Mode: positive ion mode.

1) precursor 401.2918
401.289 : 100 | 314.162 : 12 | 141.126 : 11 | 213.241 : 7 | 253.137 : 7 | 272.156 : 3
Tentative composition C20H42NaO6+. This ion alone may not settle the call. Retention time: 5.6 min.

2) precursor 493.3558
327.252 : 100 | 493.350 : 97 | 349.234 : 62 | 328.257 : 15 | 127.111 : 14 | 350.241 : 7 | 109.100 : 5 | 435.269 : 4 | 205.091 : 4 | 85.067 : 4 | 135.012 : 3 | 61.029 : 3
Tentative composition C27H50NaO6+. Retention time: 5.4 min.
Assigned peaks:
  127.111 C8H15O+
  349.234 C19H34NaO4+
  435.269 C23H40NaO6+
  493.350 precursor

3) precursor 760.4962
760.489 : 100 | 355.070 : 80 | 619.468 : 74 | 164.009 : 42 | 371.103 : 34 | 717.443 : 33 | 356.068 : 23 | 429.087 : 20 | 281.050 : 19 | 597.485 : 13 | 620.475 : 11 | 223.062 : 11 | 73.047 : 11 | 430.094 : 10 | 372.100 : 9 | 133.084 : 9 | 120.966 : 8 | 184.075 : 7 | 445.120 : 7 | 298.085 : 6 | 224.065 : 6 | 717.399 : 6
Mass differences fit C2H8NO4P to 619.468. Retention time: 6.1 min.

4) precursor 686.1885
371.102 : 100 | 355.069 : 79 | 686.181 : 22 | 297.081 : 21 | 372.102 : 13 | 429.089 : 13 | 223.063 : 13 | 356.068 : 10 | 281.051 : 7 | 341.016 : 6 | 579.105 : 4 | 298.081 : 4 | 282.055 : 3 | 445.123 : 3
Likely siloxane background ion. Retention time: 5.7 min.

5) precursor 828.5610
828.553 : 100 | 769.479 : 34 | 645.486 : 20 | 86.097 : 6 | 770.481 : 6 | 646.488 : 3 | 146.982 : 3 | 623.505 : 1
C46H80NNaO8P+; most likely C46H80NO8P as [M+Na]+. No structure assigned. Likely class: Glycerophospholipids. Retention time: 6.2 min.
Assigned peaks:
  86.097 C5H12N+
  146.982 C2H5NaO4P+
  769.479 C43H71NaO8P+
  828.553 precursor

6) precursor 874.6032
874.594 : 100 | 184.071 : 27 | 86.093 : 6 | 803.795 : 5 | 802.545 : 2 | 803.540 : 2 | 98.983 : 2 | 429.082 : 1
Tentative composition C50H85NO9P+. This scan alone may not settle the call. Retention time: 6.1 min.

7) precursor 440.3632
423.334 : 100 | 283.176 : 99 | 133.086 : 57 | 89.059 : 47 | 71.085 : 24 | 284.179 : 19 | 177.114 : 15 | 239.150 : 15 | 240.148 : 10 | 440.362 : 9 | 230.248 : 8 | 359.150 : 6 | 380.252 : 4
[M+NH4]+ of C22H46O7; a weak lead is CCCCCCCCCCOCCOCCOCCOCCOCCOCCO or something close to it. Likely class: Organooxygen compounds. Retention time: 5.7 min.
Assigned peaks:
  71.085 C5H11+
  89.059 C4H9O2+
  133.086 C6H13O3+
  177.114 C11H15NO+•
  230.248 C14H32NO+
  239.150 C10H23O6+
  283.176 C12H27O7+
  423.334 C22H47O7+
  440.362 precursor
Ranked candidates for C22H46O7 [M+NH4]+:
  CCCCCCCCCCOCCOCCOCCOCCOCCOCCO 0.42
  CCCCCCCCC(C)OCCOCCOCCOCCOCCOCCO (in silico) 0.05
  CCCCCC(CCC)COCCOCCOCCOCCOCCOCCO 0.05
  something else 0.48

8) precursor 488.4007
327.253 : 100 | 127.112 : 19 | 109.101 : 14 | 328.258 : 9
Tentative composition C27H54NO6+. Retention time: 5.4 min.
Assigned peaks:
  109.101 C8H13+
  127.112 C8H15O+
  327.253 C19H35O4+

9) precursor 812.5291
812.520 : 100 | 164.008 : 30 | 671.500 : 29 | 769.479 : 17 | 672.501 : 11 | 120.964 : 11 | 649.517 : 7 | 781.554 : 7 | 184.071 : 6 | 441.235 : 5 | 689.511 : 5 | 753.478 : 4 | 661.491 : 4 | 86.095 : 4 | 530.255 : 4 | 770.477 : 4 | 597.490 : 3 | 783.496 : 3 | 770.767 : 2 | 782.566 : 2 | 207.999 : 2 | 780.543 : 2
C45H76NNaO8P+; most likely C45H76NO8P as [M+Na]+. No structure assigned. Likely class: Glycerophospholipids. Retention time: 6.3 min.
Assigned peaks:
  164.008 C2H8NNaO4P+
  753.478 C43H71NaO7P+
  769.479 C43H71NaO8P+
  770.477 C42H70NNaO8P+
  783.496 C44H73NaO8P+
  812.520 precursor

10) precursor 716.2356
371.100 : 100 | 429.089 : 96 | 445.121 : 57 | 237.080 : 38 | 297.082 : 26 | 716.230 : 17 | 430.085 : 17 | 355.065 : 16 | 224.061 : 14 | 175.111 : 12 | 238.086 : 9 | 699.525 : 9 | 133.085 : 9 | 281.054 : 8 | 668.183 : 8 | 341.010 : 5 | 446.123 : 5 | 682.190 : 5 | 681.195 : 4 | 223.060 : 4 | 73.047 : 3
Likely siloxane background ion. Retention time: 5.6 min.

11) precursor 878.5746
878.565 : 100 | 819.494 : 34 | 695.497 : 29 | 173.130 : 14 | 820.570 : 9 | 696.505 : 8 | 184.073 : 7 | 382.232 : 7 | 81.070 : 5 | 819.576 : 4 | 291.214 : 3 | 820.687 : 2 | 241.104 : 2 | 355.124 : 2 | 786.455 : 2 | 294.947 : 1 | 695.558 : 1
C50H82NNaO8P+; most likely C50H82NO8P as [M+Na]+. No structure assigned. Likely class: Glycerophospholipids. Retention time: 6.1 min.
Assigned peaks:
  81.070 C6H9+
  241.104 C10H18NaO5+
  819.494 C47H73NaO8P+
  878.565 precursor

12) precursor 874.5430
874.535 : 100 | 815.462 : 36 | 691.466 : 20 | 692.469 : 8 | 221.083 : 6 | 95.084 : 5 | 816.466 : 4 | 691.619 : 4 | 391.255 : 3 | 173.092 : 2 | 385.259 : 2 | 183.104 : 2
Tentative composition C50H78NNaO8P+. This ion alone may not settle the call. Retention time: 5.7 min.
Assigned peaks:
  95.084 C7H11+
  221.083 C15H11NO+•
  815.462 C47H69NaO8P+
  874.535 precursor

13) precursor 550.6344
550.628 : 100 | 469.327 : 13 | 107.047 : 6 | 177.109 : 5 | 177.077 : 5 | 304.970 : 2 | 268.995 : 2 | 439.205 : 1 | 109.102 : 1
Tentative composition C38H80N+. This scan alone may not settle the call. Retention time: 5.6 min.

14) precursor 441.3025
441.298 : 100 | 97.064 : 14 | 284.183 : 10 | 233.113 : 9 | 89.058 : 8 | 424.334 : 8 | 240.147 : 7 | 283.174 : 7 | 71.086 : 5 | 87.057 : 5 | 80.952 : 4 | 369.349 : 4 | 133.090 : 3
Tentative composition C26H42NaO4+. This ion alone may not settle the call. Retention time: 5.5 min.

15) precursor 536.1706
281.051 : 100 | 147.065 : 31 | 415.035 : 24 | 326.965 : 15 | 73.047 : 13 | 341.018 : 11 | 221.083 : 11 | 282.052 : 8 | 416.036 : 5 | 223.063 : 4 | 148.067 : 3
Likely siloxane background ion. Retention time: 6.2 min.

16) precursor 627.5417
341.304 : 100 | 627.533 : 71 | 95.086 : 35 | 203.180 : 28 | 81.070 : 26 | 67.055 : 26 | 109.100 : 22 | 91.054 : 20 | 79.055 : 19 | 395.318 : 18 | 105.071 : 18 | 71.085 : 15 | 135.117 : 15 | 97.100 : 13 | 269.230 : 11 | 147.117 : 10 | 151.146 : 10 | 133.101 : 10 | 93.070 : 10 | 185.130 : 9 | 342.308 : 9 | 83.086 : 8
Tentative composition C41H71O4+. This scan alone may not settle the call. Retention time: 5.9 min.
Assigned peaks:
  67.055 C5H7+
  71.085 C5H11+
  79.055 C6H7+
  81.070 C6H9+
  83.086 C6H11+
  91.054 C7H7+
  93.070 C7H9+
  95.086 C7H11+
  97.100 C7H13+
  105.071 C8H9+
  109.100 C8H13+
  133.101 C10H13+
  135.117 C10H15+
  147.117 C11H15+
  203.180 C15H23+
  341.304 C21H41O3+
  395.318 C24H43O4+
  627.533 precursor

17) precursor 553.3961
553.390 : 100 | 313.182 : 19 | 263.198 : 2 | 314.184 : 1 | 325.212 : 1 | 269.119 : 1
C30H58NaO5S+; most likely C30H58O5S as [M+Na]+. No structure assigned. Retention time: 5.8 min.
Assigned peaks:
  263.198 C15H28NaO2+
  553.390 precursor
Ranked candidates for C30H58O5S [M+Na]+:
  Didodecyl 3,3'-sulphinylbispropionate, CCCCCCCCCCCCOC(=O)CC[S+]([O-])CCC(=O)OCCCCCCCCCCCC 0.37
  something else 0.63

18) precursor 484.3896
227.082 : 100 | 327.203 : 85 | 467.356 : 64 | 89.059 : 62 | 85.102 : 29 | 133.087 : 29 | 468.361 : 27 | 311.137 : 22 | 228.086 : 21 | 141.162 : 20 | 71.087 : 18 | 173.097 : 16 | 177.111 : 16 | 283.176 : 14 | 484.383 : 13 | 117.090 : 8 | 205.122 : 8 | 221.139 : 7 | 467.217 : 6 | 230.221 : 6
Ion formula C24H54NO8+; adduct and structure open. Likely class: Organooxygen compounds. Retention time: 5.9 min.
Assigned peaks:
  85.102 C6H13+
  89.059 C4H9O2+
  117.090 C6H13O2+
  177.111 C8H17O4+
  205.122 C13H17O2+
  221.139 C10H21O5+
  283.176 C12H27O7+
  327.203 C14H31O8+
  467.356 C24H51O8+
  484.383 precursor

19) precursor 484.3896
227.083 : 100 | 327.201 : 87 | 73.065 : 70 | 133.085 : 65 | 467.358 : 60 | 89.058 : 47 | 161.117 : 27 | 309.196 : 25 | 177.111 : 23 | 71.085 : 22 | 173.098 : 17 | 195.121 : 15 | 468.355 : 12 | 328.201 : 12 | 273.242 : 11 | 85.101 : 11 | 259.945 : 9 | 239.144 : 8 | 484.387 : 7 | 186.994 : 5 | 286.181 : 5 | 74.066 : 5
Ion formula C24H54NO8+; adduct and structure open. Likely class: Organooxygen compounds. Retention time: 5.5 min.
Assigned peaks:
  71.085 C5H11+
  73.065 C4H9O+
  85.101 C6H13+
  133.085 C6H13O3+
  161.117 C8H17O3+
  177.111 C8H17O4+
  327.201 C14H31O8+
  467.358 C24H51O8+
  468.355 C23H50NO8+
  484.387 precursor

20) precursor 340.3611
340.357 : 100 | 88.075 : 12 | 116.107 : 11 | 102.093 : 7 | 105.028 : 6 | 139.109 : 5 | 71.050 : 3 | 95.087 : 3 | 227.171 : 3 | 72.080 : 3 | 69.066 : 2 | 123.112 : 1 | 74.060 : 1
C22H46NO+; most likely C22H45NO as [M+H]+. No structure assigned. Retention time: 5.8 min.

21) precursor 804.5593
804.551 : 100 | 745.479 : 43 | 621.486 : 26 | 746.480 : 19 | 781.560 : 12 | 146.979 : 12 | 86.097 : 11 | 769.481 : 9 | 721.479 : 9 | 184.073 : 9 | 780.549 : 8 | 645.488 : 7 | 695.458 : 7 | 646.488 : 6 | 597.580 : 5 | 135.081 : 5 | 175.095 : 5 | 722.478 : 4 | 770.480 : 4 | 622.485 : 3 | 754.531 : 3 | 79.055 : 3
Likely the lipid PC O-36:5;O (C44H80NO8P, [M+Na]+). Retention time: 6.2 min.
Assigned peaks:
  79.055 C6H7+
  86.097 C5H12N+
  135.081 C9H11O+
  597.580 C38H77O4+
  695.458 C37H69NaO8P+
  745.479 C41H71NaO8P+
  754.531 C40H78NNaO8P+
  781.560 C44H80NO8P+•
  804.551 precursor

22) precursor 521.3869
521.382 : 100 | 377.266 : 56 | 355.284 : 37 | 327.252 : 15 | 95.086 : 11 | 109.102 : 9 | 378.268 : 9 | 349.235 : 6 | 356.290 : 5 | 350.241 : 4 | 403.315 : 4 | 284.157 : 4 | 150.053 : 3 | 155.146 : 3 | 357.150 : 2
Tentative composition C29H54NaO6+. Retention time: 5.8 min.
Assigned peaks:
  95.086 C7H11+
  349.235 C19H34NaO4+
  377.266 C21H38NaO4+
  521.382 precursor

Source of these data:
Acquired on: 6560 Q-TOF LC/MS
Study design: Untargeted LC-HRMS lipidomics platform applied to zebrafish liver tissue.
Run type: pooled QC
Project: Lipidomics of zebrafish liver tissues
Repository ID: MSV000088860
